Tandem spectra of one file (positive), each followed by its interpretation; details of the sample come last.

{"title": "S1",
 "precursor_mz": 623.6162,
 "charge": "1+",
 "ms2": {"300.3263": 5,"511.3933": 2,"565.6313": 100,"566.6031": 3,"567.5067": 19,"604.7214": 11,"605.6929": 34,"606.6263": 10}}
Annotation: Likely inorganic or metal-containing ion. RT = 3668 s

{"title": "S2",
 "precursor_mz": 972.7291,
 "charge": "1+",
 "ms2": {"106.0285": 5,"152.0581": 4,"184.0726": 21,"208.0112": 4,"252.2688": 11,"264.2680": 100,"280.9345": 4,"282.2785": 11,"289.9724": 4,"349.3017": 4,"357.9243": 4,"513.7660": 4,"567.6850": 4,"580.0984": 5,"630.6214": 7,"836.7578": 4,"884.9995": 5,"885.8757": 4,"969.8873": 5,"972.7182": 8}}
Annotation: [M+H]+ of Hex2Cer 42:2;O2, C54H101NO13. This scan alone may not settle the call. RT = 3650 s.
Peaks:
630.6214 C42H80NO2+
282.2785 C18H36NO+
264.2680 C18H34N+
252.2688 C17H34N+
106.0285 C6H4NO+

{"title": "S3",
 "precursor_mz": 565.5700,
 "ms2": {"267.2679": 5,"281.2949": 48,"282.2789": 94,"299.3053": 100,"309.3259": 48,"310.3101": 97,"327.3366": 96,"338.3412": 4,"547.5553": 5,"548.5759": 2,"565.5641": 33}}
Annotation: Tentatively N-[2-(hexadecanoylamino)ethyl]octadecanamide, CCCCCCCCCCCCCCCCCC(=O)NCCNC(=O)CCCCCCCCCCCCCCC or a related isomer (C36H72N2O2, [M+H]+). Class: Fatty Acyls. RT = 3663 s.
Peaks:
565.5641 C36H73N2O2+ (precursor)
547.5553 C36H71N2O+
338.3412 C22H44NO+
327.3366 C20H43N2O+
310.3101 C20H40NO+
309.3259 C20H41N2+
299.3053 C18H39N2O+
282.2789 C18H36NO+
281.2949 C18H37N2+
267.2679 C18H35O+
Chance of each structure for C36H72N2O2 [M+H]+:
0.42 N-[2-(hexadecanoylamino)ethyl]octadecanamide, CCCCCCCCCCCCCCCCCC(=O)NCCNC(=O)CCCCCCCCCCCCCCC
0.58 other

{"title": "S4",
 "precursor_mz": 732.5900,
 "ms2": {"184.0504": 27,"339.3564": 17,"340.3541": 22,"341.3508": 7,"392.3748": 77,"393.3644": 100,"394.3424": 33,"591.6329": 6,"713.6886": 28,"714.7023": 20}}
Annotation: Ion formula C41H83NO7P+; adduct and structure open. Class: Glycerophospholipids. This scan alone may not settle the call. RT = 3700 s.
Peaks:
340.3541 C22H46NO+

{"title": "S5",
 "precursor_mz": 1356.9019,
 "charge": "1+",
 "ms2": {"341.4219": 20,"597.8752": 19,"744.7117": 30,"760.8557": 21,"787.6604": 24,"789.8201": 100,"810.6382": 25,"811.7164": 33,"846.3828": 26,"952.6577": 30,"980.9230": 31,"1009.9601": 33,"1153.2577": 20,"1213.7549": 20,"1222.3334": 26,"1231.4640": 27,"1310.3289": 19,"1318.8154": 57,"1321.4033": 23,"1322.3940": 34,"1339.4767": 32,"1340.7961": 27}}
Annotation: Ion formula probably C68H130N3O23+. Another ion of the same compound would help confirm this. Some main peaks are unassigned, so the spectrum may be mixed. RT = 3685 s

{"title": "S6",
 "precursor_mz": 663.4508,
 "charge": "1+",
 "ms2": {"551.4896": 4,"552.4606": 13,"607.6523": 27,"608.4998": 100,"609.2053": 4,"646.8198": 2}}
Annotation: Ion formula C42H64O4P+; adduct and structure open. This scan alone may not settle the call. Some main peaks are unassigned, so the spectrum may be mixed. RT = 3694 s

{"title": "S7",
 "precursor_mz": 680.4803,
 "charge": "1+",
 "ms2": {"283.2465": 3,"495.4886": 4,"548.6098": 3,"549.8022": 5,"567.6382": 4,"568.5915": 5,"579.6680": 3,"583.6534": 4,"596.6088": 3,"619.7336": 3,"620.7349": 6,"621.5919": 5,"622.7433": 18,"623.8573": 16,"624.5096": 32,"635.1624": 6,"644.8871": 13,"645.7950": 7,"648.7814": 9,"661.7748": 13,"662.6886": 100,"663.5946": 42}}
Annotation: Ion formula probably C42H67NO4P+. Another ion of the same compound would help confirm this. RT = 3704 s

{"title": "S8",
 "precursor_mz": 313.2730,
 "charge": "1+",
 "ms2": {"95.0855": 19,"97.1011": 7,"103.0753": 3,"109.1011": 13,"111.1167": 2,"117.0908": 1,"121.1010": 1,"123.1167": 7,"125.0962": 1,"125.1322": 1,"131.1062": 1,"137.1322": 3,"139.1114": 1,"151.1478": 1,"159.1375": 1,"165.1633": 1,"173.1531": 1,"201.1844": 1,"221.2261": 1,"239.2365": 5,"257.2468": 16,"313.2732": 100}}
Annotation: Probably MG 16:0, C19H38O4, as [M+H-H2O]+. RT = 3706 s.
Peaks:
313.2732 C19H37O3+ (precursor)
257.2468 C16H33O2+
239.2365 C16H31O+
221.2261 C16H29+
165.1633 C12H21+
151.1478 C11H19+
137.1322 C10H17+
125.1322 C9H17+
123.1167 C9H15+
117.0908 C6H13O2+
111.1167 C8H15+
109.1011 C8H13+
103.0753 C5H11O2+
97.1011 C7H13+
95.0855 C7H11+

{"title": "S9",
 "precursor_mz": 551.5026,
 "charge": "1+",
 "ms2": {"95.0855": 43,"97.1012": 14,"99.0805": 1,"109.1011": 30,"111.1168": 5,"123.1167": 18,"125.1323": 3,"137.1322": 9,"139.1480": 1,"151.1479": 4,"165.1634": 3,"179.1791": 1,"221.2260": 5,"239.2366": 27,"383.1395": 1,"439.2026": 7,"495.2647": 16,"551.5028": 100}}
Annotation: Ion formula C35H67O4+; adduct and structure open. Class: Glycerolipids. RT = 3702 s.
Peaks:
551.5028 C35H67O4+ (precursor)
239.2366 C16H31O+
221.2260 C16H29+
165.1634 C12H21+
151.1479 C11H19+
137.1322 C10H17+
125.1323 C9H17+
123.1167 C9H15+
111.1168 C8H15+
109.1011 C8H13+
97.1012 C7H13+
95.0855 C7H11+

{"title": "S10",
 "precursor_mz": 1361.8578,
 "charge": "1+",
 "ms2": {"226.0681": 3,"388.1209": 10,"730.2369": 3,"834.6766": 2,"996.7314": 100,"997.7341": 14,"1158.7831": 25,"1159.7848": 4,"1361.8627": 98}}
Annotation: Likely formula C68H126N2O23 ([M+Na]+, ion C68H126N2NaO23+). RT = 3688 s.
Peaks:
1361.8627 C68H126N2NaO23+ (precursor)
1158.7831 C60H113NNaO18+
Chance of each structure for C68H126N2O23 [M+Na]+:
0.12 Gb4Cer d18:1/24:0, CCCCCCCCCCCCCC=CC(O)C(COC1OC(CO)C(OC2OC(CO)C(OC3OC(CO)C(O)C(OC4OC(CO)C(O)C(O)C4NC(C)=O)C3O)C(O)C2O)C(O)C1O)NC(=O)CCCCCCCCCCCCCCCCCCCCCCC
0.88 other

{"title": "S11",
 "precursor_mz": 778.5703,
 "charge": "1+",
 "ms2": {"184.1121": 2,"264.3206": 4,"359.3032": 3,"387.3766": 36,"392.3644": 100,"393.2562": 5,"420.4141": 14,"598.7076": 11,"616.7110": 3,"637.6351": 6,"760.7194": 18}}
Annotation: Ion formula C45H81NO7P+; adduct and structure open. Class: Glycerophospholipids. This scan alone may not settle the call. RT = 3654 s

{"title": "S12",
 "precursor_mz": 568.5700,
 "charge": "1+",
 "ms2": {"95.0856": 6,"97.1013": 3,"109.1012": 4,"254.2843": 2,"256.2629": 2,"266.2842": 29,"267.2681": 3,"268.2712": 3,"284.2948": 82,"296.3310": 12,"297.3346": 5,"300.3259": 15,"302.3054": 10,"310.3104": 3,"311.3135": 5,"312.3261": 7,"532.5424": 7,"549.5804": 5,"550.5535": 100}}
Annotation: Likely inorganic or metal-containing ion. This scan alone may not settle the call. RT = 3647 s

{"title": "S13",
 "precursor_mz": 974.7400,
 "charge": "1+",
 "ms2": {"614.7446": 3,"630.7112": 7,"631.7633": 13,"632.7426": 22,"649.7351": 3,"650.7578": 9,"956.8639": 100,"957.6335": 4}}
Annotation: Ion formula probably C54H102NO13+. What was isolated is the M+2 isotope of that ion. RT = 3659 s

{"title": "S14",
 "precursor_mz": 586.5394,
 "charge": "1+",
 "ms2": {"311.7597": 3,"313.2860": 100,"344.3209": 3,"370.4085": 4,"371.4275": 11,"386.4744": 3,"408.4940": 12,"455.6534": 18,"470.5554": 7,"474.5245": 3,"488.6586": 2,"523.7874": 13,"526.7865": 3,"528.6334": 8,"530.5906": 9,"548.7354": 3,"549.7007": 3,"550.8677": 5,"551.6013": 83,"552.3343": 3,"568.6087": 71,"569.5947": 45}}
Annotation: Ion formula probably C35H72NO5+. This scan alone may not settle the call. RT = 3701 s

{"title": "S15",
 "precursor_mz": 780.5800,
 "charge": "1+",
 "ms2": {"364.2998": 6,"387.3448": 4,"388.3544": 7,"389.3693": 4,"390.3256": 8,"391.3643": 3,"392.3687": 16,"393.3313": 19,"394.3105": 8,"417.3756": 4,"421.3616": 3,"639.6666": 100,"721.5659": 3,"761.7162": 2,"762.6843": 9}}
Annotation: Ion formula probably C45H83NO7P+. This scan alone may not settle the call. Some main peaks are unassigned, so the spectrum may be mixed. RT = 3644 s

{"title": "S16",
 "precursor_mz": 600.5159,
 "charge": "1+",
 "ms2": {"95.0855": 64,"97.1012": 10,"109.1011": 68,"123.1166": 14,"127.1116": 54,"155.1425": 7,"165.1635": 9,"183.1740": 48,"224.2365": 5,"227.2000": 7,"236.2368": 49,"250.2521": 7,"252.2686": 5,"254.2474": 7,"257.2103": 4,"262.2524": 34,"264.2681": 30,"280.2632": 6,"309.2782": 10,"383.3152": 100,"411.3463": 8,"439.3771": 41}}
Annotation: Ion formula probably C35H70NO6+. This scan alone may not settle the call. RT = 3651 s.
Peaks:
439.3771 C27H51O4+
411.3463 C25H47O4+
383.3152 C23H43O4+
309.2782 C20H37O2+
280.2632 C18H34NO+
264.2681 C18H34N+
262.2524 C18H32N+
257.2103 C15H29O3+
254.2474 C16H32NO+
252.2686 C17H34N+
250.2521 C17H32N+
236.2368 C16H30N+
227.2000 C14H27O2+
224.2365 C15H30N+
183.1740 C12H23O+
165.1635 C12H21+
155.1425 C10H19O+
127.1116 C8H15O+
123.1166 C9H15+
109.1011 C8H13+
97.1012 C7H13+
95.0855 C7H11+

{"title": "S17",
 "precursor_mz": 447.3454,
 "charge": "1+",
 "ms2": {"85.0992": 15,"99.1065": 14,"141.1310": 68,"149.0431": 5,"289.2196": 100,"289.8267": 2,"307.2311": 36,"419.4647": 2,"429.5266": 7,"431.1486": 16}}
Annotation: Ion formula probably C28H47O4+. Some main peaks are unassigned, so the spectrum may be mixed. RT = 3698 s

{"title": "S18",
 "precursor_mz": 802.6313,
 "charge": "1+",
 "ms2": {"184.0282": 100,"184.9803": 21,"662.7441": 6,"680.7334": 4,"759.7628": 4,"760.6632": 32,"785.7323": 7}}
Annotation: Ion formula probably C45H89NO8P+. This scan alone may not settle the call. RT = 3707 s

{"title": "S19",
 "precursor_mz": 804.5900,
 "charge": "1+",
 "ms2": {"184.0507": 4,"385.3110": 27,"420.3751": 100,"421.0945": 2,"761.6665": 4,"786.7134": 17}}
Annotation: Ion formula C47H83NO7P+; adduct and structure open. Class: Glycerophospholipids. This scan alone may not settle the call. RT = 3705 s.
Peaks:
385.3110 C26H41O2+

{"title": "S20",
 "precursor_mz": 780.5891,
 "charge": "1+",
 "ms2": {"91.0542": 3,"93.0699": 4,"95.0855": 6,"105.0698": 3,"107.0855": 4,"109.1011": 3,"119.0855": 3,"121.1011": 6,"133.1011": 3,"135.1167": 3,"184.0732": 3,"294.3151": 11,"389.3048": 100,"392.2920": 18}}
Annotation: Ion formula C45H83NO7P+; adduct and structure open. Class: Glycerophospholipids. This scan alone may not settle the call. RT = 3704 s.
Peaks:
389.3048 C25H41O3+
294.3151 C20H40N+
121.1011 C9H13+
95.0855 C7H11+
93.0699 C7H9+

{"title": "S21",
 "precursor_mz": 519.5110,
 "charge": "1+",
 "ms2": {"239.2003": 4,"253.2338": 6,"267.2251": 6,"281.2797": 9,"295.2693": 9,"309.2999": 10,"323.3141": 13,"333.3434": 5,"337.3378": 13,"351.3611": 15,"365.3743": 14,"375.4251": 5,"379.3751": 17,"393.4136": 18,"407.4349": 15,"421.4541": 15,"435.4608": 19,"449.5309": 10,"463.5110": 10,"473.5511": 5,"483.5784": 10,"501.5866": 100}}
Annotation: Ion formula probably C35H67O2+. This scan alone may not settle the call. Some main peaks are unassigned, so the spectrum may be mixed. RT = 3684 s

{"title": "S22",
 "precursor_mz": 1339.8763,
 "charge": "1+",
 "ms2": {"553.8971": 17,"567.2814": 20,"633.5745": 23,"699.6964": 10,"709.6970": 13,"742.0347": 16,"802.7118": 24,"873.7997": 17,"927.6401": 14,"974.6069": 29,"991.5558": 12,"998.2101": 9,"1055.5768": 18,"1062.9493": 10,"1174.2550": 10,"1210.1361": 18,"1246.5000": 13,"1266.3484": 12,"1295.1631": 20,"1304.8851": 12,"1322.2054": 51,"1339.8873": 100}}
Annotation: Ion formula probably C68H127N2O23+. Another ion of the same compound would help confirm this. Some main peaks are unassigned, so the spectrum may be mixed. RT = 3680 s

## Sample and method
Sample origin: Homo sapiens
Instrument: LTQ Orbitrap Velos
Preparation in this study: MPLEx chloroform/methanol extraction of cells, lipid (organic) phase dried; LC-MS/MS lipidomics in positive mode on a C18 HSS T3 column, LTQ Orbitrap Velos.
Run details: treatment: icMERS-CoV infection; time: 24 h; method: lipidomics LC-MS/MS, HSST3 column, positive mode; material: primary lung fibroblasts
Title: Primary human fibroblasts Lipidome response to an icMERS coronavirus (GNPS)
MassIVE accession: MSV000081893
